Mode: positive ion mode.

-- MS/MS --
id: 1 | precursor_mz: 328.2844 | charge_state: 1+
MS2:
72.0810 100 (C4H10N+)
118.0863 65 (C5H12NO2+)
167.1016 7
226.8942 9
264.8730 16
Annotation: Likely 2-(tetradecanoylamino)pentanoic acid, CCCCCCCCCCCCCC(=O)NC(CCC)C(=O)O or a close isomer (C19H37NO3, [M+H]+). Class: Carboxylic acids and derivatives. tR 7.3 min.
Possible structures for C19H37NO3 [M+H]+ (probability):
  2-(tetradecanoylamino)pentanoic acid, CCCCCCCCCCCCCC(=O)NC(CCC)C(=O)O: 0.46
  Val-C14:0, CCCCCCCCCCCCCC(=O)NC(C(=O)O)C(C)C: 0.06
  not listed: 0.48

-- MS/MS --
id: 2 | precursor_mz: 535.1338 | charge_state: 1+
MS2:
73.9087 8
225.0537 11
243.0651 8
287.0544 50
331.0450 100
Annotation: Formula candidates: C23H29NaO11P+, score 0.34. tR 0.9 min.

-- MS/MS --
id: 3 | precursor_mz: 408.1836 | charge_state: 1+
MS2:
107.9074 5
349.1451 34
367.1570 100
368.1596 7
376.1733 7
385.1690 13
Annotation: Formula candidates: C24H27ClN3O+, score 0.88. The first would be C24H26ClN3O as [M+H]+. If C24H27ClN3O+: fragment formulas: 367.1570 C22H24ClN2O+, 349.1451 C22H22ClN2+. tR 6.2 min.

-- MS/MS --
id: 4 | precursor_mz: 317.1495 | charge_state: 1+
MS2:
210.0916 4 (C14H12NO+ (C3H9NO3 lost))
271.1436 16 (C16H19N2O2+ (CH2O2 lost))
284.1124 3
287.1399 4
299.1042 5
299.1382 100 (C17H19N2O3+ (H2O lost))
300.1422 14
Annotation: Best ion formula, uncertain: C17H21N2O4+. tR 4.1 min.

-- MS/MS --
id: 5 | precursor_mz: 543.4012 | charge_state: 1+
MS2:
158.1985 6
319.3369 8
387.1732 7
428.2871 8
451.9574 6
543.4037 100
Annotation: Best ion formula, uncertain: C32H56NaO5+. Another ion of the same compound would help confirm this. tR 8.3 min.

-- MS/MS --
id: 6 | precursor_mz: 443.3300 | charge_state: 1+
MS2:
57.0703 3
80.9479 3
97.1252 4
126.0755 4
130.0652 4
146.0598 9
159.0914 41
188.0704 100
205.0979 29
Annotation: Formula candidates: C24H47N2O3S+, score 0.52. The first would be C24H46N2O3S as [M+H]+. If C24H47N2O3S+: peaks explained: 159.0914 C10H11N2+, 146.0598 C9H8NO+, 130.0652 C9H8N+. tR 7.9 min.

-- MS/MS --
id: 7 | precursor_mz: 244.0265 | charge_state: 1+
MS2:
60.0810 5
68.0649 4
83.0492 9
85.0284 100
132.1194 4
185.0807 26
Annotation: Small ions: 85.0284 C4H5O2+, 83.0492 C5H7O+. Commonly read as 85.0284 (the acylcarnitine marker), though other structures fit. Formula candidates: C9H10NO5S+, score 0.23. tR 1.2 min.

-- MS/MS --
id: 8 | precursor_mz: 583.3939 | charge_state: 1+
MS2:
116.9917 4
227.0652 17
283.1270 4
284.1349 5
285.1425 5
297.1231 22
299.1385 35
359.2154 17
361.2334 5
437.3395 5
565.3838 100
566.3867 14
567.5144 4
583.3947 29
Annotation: Precursor loses H2O to 565.3838. tR 8.2 min.

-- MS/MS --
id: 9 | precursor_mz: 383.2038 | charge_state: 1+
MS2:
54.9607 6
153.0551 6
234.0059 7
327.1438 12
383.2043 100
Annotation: Best ion formula, uncertain: C18H32NaO7+. tR 6.8 min.

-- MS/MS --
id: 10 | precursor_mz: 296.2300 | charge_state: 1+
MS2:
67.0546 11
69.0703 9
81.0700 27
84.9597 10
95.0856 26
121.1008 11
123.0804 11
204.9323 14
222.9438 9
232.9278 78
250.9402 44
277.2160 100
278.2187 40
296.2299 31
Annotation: The ion is C18H31O3+. The selected precursor is its M+1 isotope peak. tR 5.9 min.

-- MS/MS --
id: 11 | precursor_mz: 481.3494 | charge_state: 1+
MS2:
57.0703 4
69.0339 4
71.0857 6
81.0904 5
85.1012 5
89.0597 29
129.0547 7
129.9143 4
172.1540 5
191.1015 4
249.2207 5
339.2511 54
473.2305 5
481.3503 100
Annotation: Small ions: 129.0547 C6H9O3+, 89.0597 C4H9O2+, 85.1012 C6H13+, 71.0857 C5H11+, 69.0339 C4H5O+, 57.0703 C4H9+. Commonly read as 89.0597 (polyethylene glycol unit), though other structures fit. Formula candidates: C26H50NaO6+, score 0.27. tR 7.5 min.

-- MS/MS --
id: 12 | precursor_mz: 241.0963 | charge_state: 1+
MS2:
77.8894 4
77.8941 4
157.9009 4
191.1655 4
198.0777 8 (C12H10N2O+•)
213.1021 20 (C13H13N2O+ (CO lost))
225.1021 9
226.0733 15 (C13H10N2O2+•)
239.1187 6
241.0967 100 (C14H13N2O2+ precursor)
Annotation: Best ion formula, uncertain: C14H13N2O2+. tR 8.8 min.

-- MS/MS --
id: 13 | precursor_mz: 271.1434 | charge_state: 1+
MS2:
50.9963 1
74.1072 1
85.0424 1
184.1559 2
211.0861 16 (C13H11N2O+ (C3H8O lost))
211.1224 6 (C14H15N2+ (C2H4O2 lost))
212.1297 14 (C14H16N2+•)
271.1433 100 (C16H19N2O2+ precursor)
Annotation: Best ion formula, uncertain: C16H19N2O2+. This scan alone may not settle the call. tR 8.8 min.

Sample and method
Organism: Homo sapiens
MS platform: Q Exactive
Study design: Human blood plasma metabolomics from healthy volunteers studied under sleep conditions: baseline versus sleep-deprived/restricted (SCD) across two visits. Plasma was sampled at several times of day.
Sampling clock time: 5:20
Time: Visit1
Clinical group: sleep deprivation
Method: C18 positive mode Q Exactive
Material: blood plasma
Extract: methanol-water (4:1)
Data set: ONR Primary - Human-Plasma
Keywords: GNPS, metabolomics, sleep, humans
